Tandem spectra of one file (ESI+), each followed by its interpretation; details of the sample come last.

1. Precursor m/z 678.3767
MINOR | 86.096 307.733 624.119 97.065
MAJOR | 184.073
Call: Formula candidates: C36H57NO9P+ (score 0.50, explains 81%). The first would be C36H56NO9P as [M+H]+. RT 114 s. CE 30.

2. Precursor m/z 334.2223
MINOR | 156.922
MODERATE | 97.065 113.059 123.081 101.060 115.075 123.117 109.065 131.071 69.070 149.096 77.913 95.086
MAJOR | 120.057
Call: Likely formula C16H28O6 ([M+NH4]+, ion C16H32NO6+). (p = 0.71) The spectrum may be mixed. RT 114 s. CE 30.
Peaks: 149.096: C10H13O+ (loss of C6H19NO5); 131.071: C6H11O3+; 123.117: C9H15+; 123.081: C8H11O+; 120.057: C8H8O+•; 115.075: C6H11O2+; 113.059: C6H9O2+; 109.065: C7H9O+; 101.060: C5H9O2+; 97.065: C6H9O+; 95.086: C7H11+; 69.070: C5H9+

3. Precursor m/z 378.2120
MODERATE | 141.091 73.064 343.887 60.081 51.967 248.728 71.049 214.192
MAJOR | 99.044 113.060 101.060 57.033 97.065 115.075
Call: Tentative composition C17H32NO8+. (p = 0.70). RT 117 s. CE 30.
Peaks: 141.091: C8H13O2+; 115.075: C6H11O2+; 113.060: C6H9O2+; 101.060: C5H9O2+; 99.044: C5H7O2+; 97.065: C6H9O+; 73.064: C4H9O+; 71.049: C4H7O+; 60.081: C3H10N+; 57.033: C3H5O+

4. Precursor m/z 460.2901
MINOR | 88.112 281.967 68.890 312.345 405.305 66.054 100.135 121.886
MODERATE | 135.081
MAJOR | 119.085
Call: Low-mass fragments fit 119.085 C9H11+, 88.112 C5H14N+. Formula candidates: C23H42NO8+ (score 0.11, explains 36%). The spectrum may be mixed. RT 116 s. CE 30.

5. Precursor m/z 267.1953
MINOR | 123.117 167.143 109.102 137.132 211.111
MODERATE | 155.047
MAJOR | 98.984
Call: The ion is C16H27O3+. A better scan would help confirm this. Much of the strong signal is not assigned to this ion. The spectrum may be mixed. RT 115 s. CE 30.

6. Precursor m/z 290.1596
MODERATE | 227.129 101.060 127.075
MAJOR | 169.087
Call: The ion is C13H24NO6+. A better scan would help confirm this. (p = 0.95). RT 116 s. CE 30.
Peaks: 169.087: C9H13O3+ (loss of C4H11NO3); 127.075: C7H11O2+ (loss of C6H13NO4); 101.060: C5H9O2+ (loss of C8H15NO4)

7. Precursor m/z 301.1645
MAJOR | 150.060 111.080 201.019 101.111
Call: Tentative composition C15H25O6+. A better scan would help confirm this. The spectrum may be mixed. RT 115 s. CE 30.

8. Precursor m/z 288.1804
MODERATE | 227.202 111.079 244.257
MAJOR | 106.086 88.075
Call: The ion is C14H26NO5+. A better scan would help confirm this. (p = 0.95) The spectrum may be mixed. RT 114 s. CE 30.
Peaks: 106.086: C4H12NO2+ (loss of C10H14O3); 88.075: C4H10NO+

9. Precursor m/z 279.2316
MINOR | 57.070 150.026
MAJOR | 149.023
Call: The ion is C18H31O2+. A better scan would help confirm this. Much of the strong signal is not assigned to this ion. The spectrum may be mixed. RT 116 s. CE 30.

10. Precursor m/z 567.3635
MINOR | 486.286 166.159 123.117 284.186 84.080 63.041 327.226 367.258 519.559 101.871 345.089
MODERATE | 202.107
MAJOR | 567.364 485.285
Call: Likely formula C30H50N2O8 ([M+H]+, ion C30H51N2O8+). (p = 0.73). RT 114 s. CE 30.
Peaks: 567.364: C30H51N2O8+ precursor; 485.285: C24H41N2O8+ (loss of C6H10); 367.258: C20H35N2O4+; 202.107: C9H16NO4+; 166.159: C11H20N+; 123.117: C9H15+; 84.080: C5H10N+

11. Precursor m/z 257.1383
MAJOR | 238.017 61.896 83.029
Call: The ion is C13H21O5+. This ion alone may not settle the call. Much of the strong signal is not assigned to this ion. RT 116 s. CE 30.

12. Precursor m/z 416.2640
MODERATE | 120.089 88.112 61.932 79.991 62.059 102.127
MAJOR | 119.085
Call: Low-mass fragments fit 119.085 C9H11+, 102.127 C6H16N+, 88.112 C5H14N+. The spectrum may be mixed. RT 116 s. CE 30.

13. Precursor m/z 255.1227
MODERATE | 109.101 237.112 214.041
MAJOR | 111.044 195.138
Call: Tentative composition C13H19O5+. (p = 0.85) The spectrum may be mixed. RT 116 s. CE 30.
Peaks: 237.112: C13H17O4+ (loss of H2O); 111.044: C6H7O2+ (loss of C7H12O3); 109.101: C8H13+ (loss of C5H6O5)

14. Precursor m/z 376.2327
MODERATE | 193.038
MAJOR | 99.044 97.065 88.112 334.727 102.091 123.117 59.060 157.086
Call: Tentative composition C18H34NO7+. A better scan would help confirm this. (p = 0.69). RT 116 s. CE 30.
Peaks: 157.086: C8H13O3+; 123.117: C9H15+; 102.091: C5H12NO+; 99.044: C5H7O2+; 97.065: C6H9O+; 88.112: C5H14N+

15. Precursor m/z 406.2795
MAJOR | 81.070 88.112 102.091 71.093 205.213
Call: Tentative composition C20H40NO7+. This ion alone may not settle the call. (p = 0.69) The spectrum may be mixed. RT 114 s. CE 30.
Peaks: 102.091: C5H12NO+; 88.112: C5H14N+; 81.070: C6H9+

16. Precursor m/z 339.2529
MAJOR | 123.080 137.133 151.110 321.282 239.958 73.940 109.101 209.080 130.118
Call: Tentative composition C20H35O4+. Much of the strong signal is not assigned to this ion. The spectrum may be mixed. RT 114 s. CE 30.

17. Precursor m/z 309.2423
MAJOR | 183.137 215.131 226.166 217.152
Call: Tentative composition C19H33O3+. The spectrum may be mixed. RT 114 s. CE 30.

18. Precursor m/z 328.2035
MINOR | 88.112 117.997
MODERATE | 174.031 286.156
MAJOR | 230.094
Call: Low-mass fragments fit 88.112 C5H14N+. Formula candidates: C17H31NO3P+ (score 0.13, explains 89%). The spectrum may be mixed. RT 116 s. CE 30.

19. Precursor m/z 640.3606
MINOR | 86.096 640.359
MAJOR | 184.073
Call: Tentative composition C33H55NO9P+. RT 117 s. CE 30.
Peaks: 640.359: C33H55NO9P+ precursor; 184.073: C5H15NO4P+

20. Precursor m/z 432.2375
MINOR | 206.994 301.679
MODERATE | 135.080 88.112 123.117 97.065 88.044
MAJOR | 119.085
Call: Tentative composition C24H34NO6+. A better scan would help confirm this. (p = 0.89) The spectrum may be mixed. RT 115 s. CE 30.
Peaks: 135.080: C9H11O+; 123.117: C9H15+; 119.085: C9H11+; 97.065: C6H9O+; 88.112: C5H14N+

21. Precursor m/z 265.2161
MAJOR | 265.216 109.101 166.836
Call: The ion is C17H29O2+. A better scan would help confirm this. (p = 0.94). RT 116 s. CE 30.
Peaks: 265.216: C17H29O2+ precursor; 109.101: C8H13+ (loss of C9H16O2)

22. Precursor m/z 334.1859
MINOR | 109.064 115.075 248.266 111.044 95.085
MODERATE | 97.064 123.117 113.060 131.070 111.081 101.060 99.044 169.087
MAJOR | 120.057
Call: Likely formula C15H24O7 ([M+NH4]+, ion C15H28NO7+). A better scan would help confirm this. (p = 0.75). RT 115 s. CE 30.
Peaks: 131.070: C6H11O3+; 123.117: C9H15+; 120.057: C8H8O+•; 115.075: C6H11O2+; 113.060: C6H9O2+; 111.081: C7H11O+; 111.044: C6H7O2+; 109.064: C7H9O+; 101.060: C5H9O2+; 99.044: C5H7O2+; 97.064: C6H9O+; 95.085: C7H11+

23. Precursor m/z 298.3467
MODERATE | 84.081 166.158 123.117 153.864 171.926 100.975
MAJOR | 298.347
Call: Tentative composition C20H44N+. A better scan would help confirm this. The spectrum may be mixed. RT 114 s. CE 30.

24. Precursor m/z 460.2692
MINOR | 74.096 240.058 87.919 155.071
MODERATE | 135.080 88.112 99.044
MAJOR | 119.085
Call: Tentative composition C26H38NO6+. (p = 0.57). RT 114 s. CE 30.
Peaks: 135.080: C9H11O+; 119.085: C9H11+; 99.044: C5H7O2+; 88.112: C5H14N+; 74.096: C4H12N+

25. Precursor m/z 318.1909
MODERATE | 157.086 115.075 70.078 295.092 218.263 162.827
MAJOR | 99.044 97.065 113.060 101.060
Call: Likely formula C15H24O6 ([M+NH4]+, ion C15H28NO6+). (p = 0.88). RT 117 s. CE 30.
Peaks: 157.086: C8H13O3+ (loss of C7H15NO3); 115.075: C6H11O2+; 113.060: C6H9O2+; 101.060: C5H9O2+; 99.044: C5H7O2+; 97.065: C6H9O+

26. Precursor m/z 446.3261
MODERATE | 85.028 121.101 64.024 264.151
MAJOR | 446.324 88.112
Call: Tentative composition C27H44NO4+. (p = 0.89) The spectrum may be mixed. RT 114 s. CE 30.
Peaks: 446.324: C27H44NO4+ precursor; 121.101: C9H13+; 88.112: C5H14N+; 85.028: C4H5O2+

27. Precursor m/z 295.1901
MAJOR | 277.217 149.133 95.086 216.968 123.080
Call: Tentative composition C17H27O4+. (p = 0.64) The spectrum may be mixed. RT 115 s. CE 30.
Peaks: 149.133: C11H17+ (loss of C6H10O4); 123.080: C8H11O+ (loss of C9H16O3); 95.086: C7H11+

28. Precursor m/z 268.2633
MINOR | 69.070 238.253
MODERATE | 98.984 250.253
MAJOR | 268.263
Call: Tentative composition C17H34NO+. RT 114 s. CE 30.

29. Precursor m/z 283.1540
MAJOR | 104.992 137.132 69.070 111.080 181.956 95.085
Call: Tentative composition C15H23O5+. A better scan would help confirm this. (p = 0.81) The spectrum may be mixed. RT 115 s. CE 30.
Peaks: 137.132: C10H17+ (loss of C5H6O5); 111.080: C7H11O+ (loss of C8H12O4); 95.085: C7H11+ (loss of C8H12O5); 69.070: C5H9+

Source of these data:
Organism or sample type: Caenorhabditis elegans
Mass spectrometer: Thermo Orbitrap ID-X Tribrid
This injection: medium: NGM plates with OP50, 51 mM NaCl; material: whole worms (day 1 adults); method: positive mode lipidomics, C18; genotype: wild type; time: day 1 adult; chromatography: Reversed phase; Thermo Accucore Vanquish C18+ UHPLC (100 x 2.1mm, 1.5um)
Data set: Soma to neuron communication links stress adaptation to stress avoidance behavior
